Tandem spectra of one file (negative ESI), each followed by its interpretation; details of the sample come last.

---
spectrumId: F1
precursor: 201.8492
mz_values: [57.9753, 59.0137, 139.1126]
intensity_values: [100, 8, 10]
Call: Likely inorganic or metal-containing ion. The spectrum may be mixed. Observed at 12.5 min. CE 40.

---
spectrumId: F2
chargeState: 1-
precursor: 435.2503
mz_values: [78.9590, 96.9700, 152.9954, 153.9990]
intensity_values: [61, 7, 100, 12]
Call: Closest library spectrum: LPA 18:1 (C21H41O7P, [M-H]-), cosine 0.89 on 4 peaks; too weak to name it. Observed at 12.5 min. CE 40.

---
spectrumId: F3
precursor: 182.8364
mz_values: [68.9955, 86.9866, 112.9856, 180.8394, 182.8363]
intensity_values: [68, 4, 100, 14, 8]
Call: Likely inorganic or metal-containing ion. The spectrum may be mixed. Observed at 12.4 min. CE 40.

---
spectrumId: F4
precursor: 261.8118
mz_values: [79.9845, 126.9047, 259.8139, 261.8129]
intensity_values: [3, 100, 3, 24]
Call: Likely inorganic or metal-containing ion. Observed at 12.4 min. CE 40.

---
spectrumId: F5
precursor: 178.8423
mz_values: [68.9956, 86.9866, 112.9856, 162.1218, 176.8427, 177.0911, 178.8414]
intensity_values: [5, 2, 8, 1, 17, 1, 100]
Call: Likely inorganic or metal-containing ion. Observed at 12.4 min. CE 40.

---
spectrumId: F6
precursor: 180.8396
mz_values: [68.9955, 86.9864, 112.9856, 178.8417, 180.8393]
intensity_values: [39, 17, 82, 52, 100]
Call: Likely inorganic or metal-containing ion. The spectrum may be mixed. Observed at 12.5 min. CE 40.

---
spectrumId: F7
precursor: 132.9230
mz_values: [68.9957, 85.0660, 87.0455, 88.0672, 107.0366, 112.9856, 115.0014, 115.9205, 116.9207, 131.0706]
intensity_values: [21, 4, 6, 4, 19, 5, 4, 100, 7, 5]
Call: Unassigned. Observed at 12.5 min. CE 40.

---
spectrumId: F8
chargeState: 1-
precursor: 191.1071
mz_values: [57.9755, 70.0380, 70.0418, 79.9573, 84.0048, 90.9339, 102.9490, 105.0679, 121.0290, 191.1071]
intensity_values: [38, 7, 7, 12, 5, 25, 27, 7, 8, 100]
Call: Ion formula probably C12H15O2-. Some main peaks are unassigned, so the spectrum may be mixed. Observed at 12.4 min. CE 40.

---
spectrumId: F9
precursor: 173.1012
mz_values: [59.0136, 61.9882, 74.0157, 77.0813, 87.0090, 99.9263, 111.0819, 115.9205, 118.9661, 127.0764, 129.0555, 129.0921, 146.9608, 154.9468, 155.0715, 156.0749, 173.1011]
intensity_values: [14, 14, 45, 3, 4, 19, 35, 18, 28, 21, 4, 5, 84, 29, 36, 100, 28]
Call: Precursor loses NH3 to 156.0749. Observed at 12.5 min. CE 40.

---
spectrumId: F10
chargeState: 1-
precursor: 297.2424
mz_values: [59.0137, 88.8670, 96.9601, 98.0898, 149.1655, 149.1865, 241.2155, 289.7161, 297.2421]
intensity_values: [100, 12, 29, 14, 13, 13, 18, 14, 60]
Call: Ion formula probably C18H33O3-. Observed at 12.5 min. CE 40.

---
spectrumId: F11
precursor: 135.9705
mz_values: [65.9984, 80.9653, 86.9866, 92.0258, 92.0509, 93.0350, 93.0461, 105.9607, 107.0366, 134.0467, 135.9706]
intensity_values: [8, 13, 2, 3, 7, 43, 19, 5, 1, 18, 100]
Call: Ion C2H2NO4S-, likely [M-H]- of C2H3NO4S; structure open. Observed at 12.5 min. CE 40.

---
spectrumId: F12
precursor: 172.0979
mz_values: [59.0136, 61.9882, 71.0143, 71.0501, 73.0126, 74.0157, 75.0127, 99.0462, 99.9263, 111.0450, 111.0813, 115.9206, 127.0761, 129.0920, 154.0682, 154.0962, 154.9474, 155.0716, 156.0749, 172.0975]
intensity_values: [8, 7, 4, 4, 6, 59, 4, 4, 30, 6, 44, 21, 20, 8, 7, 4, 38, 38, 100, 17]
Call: Precursor loses NH3 to 155.0716. The spectrum may be mixed. Observed at 12.5 min. CE 40.

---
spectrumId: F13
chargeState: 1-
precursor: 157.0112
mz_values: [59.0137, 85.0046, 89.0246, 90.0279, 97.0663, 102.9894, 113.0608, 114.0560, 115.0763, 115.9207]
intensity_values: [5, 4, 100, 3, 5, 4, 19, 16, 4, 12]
ion: ["C2H3O2- loss of C2H3NaO3", null, "C3H5O3- loss of CHNaO2", null, null, null, null, null, null, null]
Call: Ion formula probably C4H6NaO5-. This ion alone may not settle the call. The spectrum may be mixed. Observed at 12.4 min. CE 40.

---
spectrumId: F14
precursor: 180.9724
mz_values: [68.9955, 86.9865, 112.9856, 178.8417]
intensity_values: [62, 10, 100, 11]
ion: ["CF3- loss of C2HNaO4", "CHFNaO2- loss of C2F2O2", "C2F3O2- loss of CHNaO2", null]
Call: Tentatively Trifluoroacetic acid, O=C(O)C(F)(F)F (C2HF3O2, [M-H+HCOONa]-). This ion alone may not settle the call. Observed at 12.4 min. CE 40.

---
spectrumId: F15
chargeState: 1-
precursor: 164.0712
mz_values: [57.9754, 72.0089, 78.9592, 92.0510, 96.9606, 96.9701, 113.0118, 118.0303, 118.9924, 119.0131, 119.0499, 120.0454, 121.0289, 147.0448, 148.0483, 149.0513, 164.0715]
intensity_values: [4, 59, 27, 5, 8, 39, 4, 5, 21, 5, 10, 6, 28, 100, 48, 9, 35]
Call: Precursor loses NH3 to 147.0448. Observed at 12.5 min. CE 40.

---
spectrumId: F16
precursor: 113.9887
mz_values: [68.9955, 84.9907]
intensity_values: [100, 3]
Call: Likely Trifluoroacetic acid, O=C(O)C(F)(F)F (C2HF3O2, [M-H]-). Likely class: Carboxylic acids and derivatives. The selected precursor is its M+1 isotope peak. Observed at 12.4 min. CE 40.

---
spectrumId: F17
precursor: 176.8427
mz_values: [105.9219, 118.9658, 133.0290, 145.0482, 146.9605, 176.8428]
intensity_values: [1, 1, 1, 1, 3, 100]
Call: Likely inorganic or metal-containing ion. Observed at 12.4 min. CE 40.

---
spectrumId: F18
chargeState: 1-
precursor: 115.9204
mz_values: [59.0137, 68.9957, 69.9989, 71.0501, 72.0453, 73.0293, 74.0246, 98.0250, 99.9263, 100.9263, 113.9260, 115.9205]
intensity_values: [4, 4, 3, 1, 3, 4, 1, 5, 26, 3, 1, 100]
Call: Unknown. Observed at 12.5 min. CE 40.

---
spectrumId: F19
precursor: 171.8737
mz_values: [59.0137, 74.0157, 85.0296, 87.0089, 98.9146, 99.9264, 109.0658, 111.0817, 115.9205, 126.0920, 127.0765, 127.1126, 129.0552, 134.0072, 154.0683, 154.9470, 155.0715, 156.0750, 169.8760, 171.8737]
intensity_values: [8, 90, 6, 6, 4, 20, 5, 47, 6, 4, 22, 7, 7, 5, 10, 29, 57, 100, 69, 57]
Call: No annotation. The spectrum may be mixed. Observed at 12.5 min. CE 40.

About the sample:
Sample origin: Caenorhabditis elegans
Fraction: 4-4.5 min
Method: negative mode
Treatment: heat shock
Sample metadata: fractionation: fraction 4-4.5 min
Project: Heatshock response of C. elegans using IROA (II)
